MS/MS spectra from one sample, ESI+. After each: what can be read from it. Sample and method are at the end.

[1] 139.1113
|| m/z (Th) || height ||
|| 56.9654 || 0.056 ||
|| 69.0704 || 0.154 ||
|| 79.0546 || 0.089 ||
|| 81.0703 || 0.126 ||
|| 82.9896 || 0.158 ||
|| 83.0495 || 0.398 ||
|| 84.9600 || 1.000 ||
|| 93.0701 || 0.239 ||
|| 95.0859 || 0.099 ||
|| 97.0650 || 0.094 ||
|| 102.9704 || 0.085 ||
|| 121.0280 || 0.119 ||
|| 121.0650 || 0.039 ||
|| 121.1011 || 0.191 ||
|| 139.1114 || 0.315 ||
Composition C9H15O+; not identified further. RT = 5.0 min

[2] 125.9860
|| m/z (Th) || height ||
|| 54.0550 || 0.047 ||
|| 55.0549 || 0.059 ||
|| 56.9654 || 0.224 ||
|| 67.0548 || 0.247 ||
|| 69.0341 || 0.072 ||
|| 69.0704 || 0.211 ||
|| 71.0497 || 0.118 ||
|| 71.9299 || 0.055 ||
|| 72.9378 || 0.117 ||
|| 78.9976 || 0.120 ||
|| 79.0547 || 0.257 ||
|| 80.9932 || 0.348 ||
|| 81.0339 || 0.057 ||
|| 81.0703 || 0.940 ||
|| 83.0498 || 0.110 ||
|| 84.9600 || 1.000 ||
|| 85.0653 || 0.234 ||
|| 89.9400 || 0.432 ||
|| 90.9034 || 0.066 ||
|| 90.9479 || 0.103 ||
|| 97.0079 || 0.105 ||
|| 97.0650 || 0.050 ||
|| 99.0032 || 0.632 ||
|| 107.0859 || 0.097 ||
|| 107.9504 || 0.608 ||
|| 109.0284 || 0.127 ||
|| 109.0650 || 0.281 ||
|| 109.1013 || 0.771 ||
No annotation. RT = 5.0 min

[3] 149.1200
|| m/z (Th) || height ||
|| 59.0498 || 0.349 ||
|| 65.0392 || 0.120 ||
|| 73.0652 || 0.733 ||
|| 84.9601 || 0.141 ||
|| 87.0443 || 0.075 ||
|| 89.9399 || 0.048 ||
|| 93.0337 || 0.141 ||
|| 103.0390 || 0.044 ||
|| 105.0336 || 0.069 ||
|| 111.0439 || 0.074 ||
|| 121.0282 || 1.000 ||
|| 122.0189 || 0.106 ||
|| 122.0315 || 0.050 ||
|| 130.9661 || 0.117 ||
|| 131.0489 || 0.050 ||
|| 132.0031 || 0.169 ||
Not annotated. RT = 5.0 min

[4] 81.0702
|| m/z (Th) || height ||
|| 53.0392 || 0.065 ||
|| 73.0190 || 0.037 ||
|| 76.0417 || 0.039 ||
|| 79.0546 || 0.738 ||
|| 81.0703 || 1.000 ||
Best ion formula, uncertain: C6H9+. RT = 4.9 min

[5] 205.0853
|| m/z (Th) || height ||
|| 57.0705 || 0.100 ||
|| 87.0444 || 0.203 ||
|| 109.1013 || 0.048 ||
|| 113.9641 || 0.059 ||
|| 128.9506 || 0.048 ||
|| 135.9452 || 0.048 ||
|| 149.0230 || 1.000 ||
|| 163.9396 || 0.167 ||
Composition C12H13O3+; not identified further. A better scan would help confirm this. RT = 5.0 min.
Ranked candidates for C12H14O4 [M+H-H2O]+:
  Diethyl phthalate, CCOC(=O)c1ccccc1C(=O)OCC 0.10
  Monobutyl phthalate, CCCCOC(=O)c1ccccc1C(=O)O 0.07
  other 0.83
Peaks:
  57.0705: C4H9+
  87.0444: C4H7O2+
  149.0230: C8H5O3+

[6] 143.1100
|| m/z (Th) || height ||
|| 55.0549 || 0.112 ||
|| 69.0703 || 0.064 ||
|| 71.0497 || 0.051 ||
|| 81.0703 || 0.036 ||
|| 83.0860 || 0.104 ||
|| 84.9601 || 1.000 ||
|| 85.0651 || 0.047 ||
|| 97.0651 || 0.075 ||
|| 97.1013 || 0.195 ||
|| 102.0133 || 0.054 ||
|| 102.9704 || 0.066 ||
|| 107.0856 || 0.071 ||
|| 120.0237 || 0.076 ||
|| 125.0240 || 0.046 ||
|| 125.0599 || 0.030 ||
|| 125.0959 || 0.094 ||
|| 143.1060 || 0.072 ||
Not annotated. RT = 5.0 min

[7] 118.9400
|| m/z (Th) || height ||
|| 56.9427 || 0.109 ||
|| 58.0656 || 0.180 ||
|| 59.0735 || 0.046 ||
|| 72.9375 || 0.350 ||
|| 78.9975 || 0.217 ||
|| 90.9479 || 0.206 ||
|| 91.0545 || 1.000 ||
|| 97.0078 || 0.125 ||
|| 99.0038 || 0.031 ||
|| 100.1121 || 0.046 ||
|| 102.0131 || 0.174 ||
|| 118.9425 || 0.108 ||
Unknown. RT = 5.0 min

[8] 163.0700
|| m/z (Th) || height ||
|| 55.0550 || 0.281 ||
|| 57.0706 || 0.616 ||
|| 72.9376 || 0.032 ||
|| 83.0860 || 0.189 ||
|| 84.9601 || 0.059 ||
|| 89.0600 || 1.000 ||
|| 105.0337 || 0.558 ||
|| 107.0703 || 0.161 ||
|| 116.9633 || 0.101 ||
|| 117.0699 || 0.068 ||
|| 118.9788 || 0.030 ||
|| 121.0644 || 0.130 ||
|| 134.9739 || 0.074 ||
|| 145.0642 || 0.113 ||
Small ions: 107.0703 C4H11O3+, 89.0600 C4H9O2+. Often a marker: 89.0600 (polyethylene glycol unit); isomers are possible. RT = 5.0 min

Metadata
Organisms in the study include: Bacteria, Fungi
MS platform: Q Exactive Plus
Sample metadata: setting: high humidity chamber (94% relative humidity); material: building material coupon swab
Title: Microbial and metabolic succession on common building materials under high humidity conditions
